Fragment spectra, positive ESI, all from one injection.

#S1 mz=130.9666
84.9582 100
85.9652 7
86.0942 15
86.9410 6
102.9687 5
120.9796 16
Likely inorganic or metal-containing ion. Confidence 0.80. Retention time: 1.5 min.

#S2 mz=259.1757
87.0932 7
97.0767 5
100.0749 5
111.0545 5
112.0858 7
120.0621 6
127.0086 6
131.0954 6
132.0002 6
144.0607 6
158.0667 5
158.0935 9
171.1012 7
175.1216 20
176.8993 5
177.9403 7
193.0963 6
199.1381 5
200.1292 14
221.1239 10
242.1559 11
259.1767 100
Composition C11H23N4O3+; not identified further. A better scan would help confirm this. Retention time: 2.3 min.

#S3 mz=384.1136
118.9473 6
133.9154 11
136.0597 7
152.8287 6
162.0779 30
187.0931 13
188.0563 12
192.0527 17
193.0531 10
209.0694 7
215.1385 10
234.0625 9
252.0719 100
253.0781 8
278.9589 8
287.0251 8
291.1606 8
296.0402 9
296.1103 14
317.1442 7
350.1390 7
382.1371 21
Mass differences fit C5H8O4 to 252.0719. No confident formula. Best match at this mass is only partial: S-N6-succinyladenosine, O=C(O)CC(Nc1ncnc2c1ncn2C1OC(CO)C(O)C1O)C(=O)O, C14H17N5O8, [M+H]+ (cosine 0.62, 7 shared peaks). Retention time: 2.3 min.

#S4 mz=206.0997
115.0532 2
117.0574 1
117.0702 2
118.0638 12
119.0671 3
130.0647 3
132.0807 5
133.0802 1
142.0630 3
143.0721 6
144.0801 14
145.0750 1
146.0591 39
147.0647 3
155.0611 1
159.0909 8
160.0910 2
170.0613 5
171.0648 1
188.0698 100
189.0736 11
Likely Tryptophan, NC(Cc1c[nH]c2ccccc12)C(=O)O (C11H12N2O2, [M+H]+). Class: Indoles and derivatives. The selected precursor is its M+1 isotope peak. Confidence 0.78. Retention time: 2.4 min.

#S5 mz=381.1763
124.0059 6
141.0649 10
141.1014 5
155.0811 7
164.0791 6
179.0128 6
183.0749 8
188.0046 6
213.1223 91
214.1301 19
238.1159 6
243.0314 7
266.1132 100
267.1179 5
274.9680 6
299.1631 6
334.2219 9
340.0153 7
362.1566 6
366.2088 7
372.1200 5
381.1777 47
Tentative composition C17H25N4O6+. Confidence 0.59. Retention time: 2.5 min.
Peaks:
- 381.1777: precursor
- 266.1132: C12H16N3O4+ loss of C5H9NO2
- 213.1223: C10H17N2O3+ loss of C7H8N2O3
- 183.0749: C8H11N2O3+ loss of C9H14N2O3
- 155.0811: C7H11N2O2+
- 141.1014: C7H13N2O+
- 141.0649: C6H9N2O2+

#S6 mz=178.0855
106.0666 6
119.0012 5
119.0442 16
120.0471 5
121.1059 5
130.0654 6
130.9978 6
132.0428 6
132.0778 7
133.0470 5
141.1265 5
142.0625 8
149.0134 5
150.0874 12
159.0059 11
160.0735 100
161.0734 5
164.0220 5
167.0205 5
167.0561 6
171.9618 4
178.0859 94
Tentative composition C10H12NO2+. A better scan would help confirm this. Retention time: 2.6 min.

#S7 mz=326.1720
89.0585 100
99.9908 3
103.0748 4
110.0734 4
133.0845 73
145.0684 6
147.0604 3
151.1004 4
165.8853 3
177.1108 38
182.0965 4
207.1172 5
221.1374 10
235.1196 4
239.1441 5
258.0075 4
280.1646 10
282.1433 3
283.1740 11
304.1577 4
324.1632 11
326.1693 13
Mass differences fit CH2O2 to 280.1646. Low-mass fragments fit 89.0585 C4H9O2+. Commonly read as 89.0585 (polyethylene glycol unit), though other structures fit. Candidate ion formulas, none certain: C15H24N3O5+, score 0.21. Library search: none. Retention time: 2.7 min.

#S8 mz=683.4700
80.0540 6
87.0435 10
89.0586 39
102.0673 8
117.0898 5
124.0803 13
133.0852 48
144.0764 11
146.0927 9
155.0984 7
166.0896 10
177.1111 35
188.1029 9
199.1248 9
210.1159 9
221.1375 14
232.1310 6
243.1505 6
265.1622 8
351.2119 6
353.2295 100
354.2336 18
Low-mass fragments fit 89.0586 C4H9O2+, 87.0435 C4H7O2+. Commonly read as 89.0586 (polyethylene glycol unit), though other structures fit. No confident formula. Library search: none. Retention time: 4.3 min.

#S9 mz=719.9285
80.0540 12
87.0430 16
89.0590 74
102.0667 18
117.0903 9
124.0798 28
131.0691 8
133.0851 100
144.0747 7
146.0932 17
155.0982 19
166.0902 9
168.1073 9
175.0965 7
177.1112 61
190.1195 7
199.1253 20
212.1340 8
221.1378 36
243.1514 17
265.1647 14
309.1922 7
Low-mass fragments fit 89.0590 C4H9O2+, 87.0430 C4H7O2+. Commonly read as 89.0590 (polyethylene glycol unit), though other structures fit. No confident formula. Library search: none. Retention time: 4.4 min.

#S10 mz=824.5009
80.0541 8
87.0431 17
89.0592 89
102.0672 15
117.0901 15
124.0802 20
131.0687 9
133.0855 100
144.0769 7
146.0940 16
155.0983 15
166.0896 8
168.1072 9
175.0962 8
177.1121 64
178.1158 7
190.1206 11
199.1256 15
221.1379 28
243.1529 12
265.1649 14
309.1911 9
Low-mass fragments fit 89.0592 C4H9O2+, 87.0431 C4H7O2+. Commonly read as 89.0592 (polyethylene glycol unit), though other structures fit. No confident formula. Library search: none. Retention time: 4.5 min.

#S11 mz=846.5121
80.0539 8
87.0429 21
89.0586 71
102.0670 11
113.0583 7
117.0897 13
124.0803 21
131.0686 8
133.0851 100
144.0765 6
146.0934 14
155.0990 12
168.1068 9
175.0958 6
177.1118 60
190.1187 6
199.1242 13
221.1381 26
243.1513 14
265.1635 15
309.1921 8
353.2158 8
Low-mass fragments fit 89.0586 C4H9O2+, 87.0429 C4H7O2+. Commonly read as 89.0586 (polyethylene glycol unit), though other structures fit. No confident formula. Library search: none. Retention time: 4.5 min.

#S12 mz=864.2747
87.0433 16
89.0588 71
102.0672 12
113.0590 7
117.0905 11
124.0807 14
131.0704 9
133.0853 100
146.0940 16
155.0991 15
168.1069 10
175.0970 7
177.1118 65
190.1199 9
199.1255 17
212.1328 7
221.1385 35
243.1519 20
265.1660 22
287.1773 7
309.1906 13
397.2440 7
Low-mass fragments fit 131.0704 C6H11O3+, 89.0588 C4H9O2+, 87.0433 C4H7O2+. Commonly read as 89.0588 (polyethylene glycol unit), though other structures fit. No confident formula. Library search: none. Retention time: 4.5 min.

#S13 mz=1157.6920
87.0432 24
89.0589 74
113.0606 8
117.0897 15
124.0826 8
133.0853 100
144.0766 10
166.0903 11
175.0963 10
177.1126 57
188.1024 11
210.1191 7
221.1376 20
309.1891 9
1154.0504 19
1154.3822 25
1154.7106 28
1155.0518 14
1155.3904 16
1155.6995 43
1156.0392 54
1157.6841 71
Low-mass fragments fit 89.0589 C4H9O2+, 87.0432 C4H7O2+. Commonly read as 89.0589 (polyethylene glycol unit), though other structures fit. No confident formula. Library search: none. Retention time: 4.5 min.

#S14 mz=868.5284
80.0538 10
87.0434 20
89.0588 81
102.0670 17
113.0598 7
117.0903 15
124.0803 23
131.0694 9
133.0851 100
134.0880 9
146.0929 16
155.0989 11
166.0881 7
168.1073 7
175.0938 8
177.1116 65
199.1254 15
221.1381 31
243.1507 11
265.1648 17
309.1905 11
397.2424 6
Low-mass fragments fit 113.0598 C6H9O2+, 89.0588 C4H9O2+, 87.0434 C4H7O2+. Commonly read as 89.0588 (polyethylene glycol unit), though other structures fit. No confident formula. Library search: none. Retention time: 4.5 min.

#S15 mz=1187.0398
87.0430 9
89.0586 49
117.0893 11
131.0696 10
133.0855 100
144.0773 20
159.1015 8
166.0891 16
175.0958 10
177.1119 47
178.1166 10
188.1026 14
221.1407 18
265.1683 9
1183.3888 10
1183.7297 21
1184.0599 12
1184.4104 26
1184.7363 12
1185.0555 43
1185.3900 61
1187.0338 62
Low-mass fragments fit 159.1015 C8H15O3+, 89.0586 C4H9O2+, 87.0430 C4H7O2+. Commonly read as 89.0586 (polyethylene glycol unit), though other structures fit. No confident formula. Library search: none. Retention time: 4.5 min.

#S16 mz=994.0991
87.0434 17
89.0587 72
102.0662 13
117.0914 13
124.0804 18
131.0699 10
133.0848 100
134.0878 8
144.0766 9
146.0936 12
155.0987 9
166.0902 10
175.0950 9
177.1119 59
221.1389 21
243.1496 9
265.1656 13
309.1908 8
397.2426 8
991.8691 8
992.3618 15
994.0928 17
Low-mass fragments fit 131.0699 C6H11O3+, 117.0914 C6H13O2+, 89.0587 C4H9O2+, 87.0434 C4H7O2+. Commonly read as 89.0587 (polyethylene glycol unit), though other structures fit. No confident formula. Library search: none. Retention time: 4.6 min.

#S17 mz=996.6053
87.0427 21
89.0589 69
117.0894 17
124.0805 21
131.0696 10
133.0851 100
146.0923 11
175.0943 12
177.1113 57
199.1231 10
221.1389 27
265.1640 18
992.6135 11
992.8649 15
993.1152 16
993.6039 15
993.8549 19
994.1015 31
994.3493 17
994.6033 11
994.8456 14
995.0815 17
Low-mass fragments fit 89.0589 C4H9O2+, 87.0427 C4H7O2+. Commonly read as 89.0589 (polyethylene glycol unit), though other structures fit. No confident formula. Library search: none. Retention time: 4.6 min.

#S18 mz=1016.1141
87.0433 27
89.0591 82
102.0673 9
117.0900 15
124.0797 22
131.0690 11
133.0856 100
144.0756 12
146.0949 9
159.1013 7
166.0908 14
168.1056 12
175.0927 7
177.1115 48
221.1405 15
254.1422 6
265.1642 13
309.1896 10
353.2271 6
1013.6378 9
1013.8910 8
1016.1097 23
Low-mass fragments fit 159.1013 C8H15O3+, 146.0949 C10H12N+, 144.0756 C5H10N3O2+, 89.0591 C4H9O2+, 87.0433 C4H7O2+. Commonly read as 89.0591 (polyethylene glycol unit), though other structures fit. No confident formula. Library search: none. Retention time: 4.6 min.

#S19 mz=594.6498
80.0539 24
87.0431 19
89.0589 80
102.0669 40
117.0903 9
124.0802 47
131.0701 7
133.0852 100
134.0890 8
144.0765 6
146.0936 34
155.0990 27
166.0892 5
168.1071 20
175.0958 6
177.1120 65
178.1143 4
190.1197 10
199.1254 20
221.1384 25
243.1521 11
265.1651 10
Low-mass fragments fit 131.0701 C6H11O3+, 89.0589 C4H9O2+, 87.0431 C4H7O2+. Commonly read as 89.0589 (polyethylene glycol unit), though other structures fit. No confident formula. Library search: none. Retention time: 4.6 min.

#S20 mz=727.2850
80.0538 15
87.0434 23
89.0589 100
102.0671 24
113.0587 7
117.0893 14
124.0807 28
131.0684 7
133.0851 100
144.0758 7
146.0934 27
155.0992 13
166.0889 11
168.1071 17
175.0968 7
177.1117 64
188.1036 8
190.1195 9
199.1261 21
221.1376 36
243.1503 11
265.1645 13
Low-mass fragments fit 144.0758 C5H10N3O2+, 89.0589 C4H9O2+, 87.0434 C4H7O2+. Commonly read as 89.0589 (polyethylene glycol unit), though other structures fit. No confident formula. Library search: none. Retention time: 4.6 min.

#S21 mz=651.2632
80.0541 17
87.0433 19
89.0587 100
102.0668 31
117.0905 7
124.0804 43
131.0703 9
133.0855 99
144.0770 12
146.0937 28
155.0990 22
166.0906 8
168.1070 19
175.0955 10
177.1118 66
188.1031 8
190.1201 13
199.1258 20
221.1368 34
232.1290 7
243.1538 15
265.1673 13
Low-mass fragments fit 131.0703 C6H11O3+, 89.0587 C4H9O2+, 87.0433 C4H7O2+. Commonly read as 89.0587 (polyethylene glycol unit), though other structures fit. No confident formula. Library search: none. Retention time: 4.7 min.

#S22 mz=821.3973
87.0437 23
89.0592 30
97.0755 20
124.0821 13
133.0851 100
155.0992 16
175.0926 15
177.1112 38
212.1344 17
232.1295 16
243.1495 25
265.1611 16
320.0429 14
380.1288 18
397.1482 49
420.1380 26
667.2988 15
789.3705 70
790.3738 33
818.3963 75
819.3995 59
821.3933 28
Tentative composition C43H57N4O12+. A better scan would help confirm this. Confidence 0.73. Retention time: 4.7 min.
Chance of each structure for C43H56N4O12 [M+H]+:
- COC1C=COC2(C)Oc3c(C)c(O)c4c(c3C2=O)C(=O)C(C=NN2CCN(C)CC2)=C(NC(=O)C(C)=CC=CC(C)C(O)C(C)C(O)C(C)C(OC(C)=O)C1C)C4=O, p=24%
- COC1C=COC2(C)Oc3c(C)c(O)c4c(O)c(c(C=NN=CN5CCCC5)c(O)c4c3C2=O)NC(=O)C(C)=CC=CC(C)C(O)C(C)C(O)C(C)C(OC(C)=O)C1C, p=3%
- other, p=73%
Peaks:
- 821.3933: precursor
- 789.3705: C42H53N4O11+ loss of CH4O
- 667.2988: C36H45NO11+•
- 243.1495: C15H19N2O+
- 97.0755: C5H9N2+
- 87.0437: C4H7O2+

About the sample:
Organism: Homo sapiens
MS platform: maXis
Study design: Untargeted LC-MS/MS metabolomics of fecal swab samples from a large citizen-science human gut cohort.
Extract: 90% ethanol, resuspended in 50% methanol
Material: feces
Clinical group: unhealthy (not otherwise specified)
Title: AmericanGut3K dataset
MassIVE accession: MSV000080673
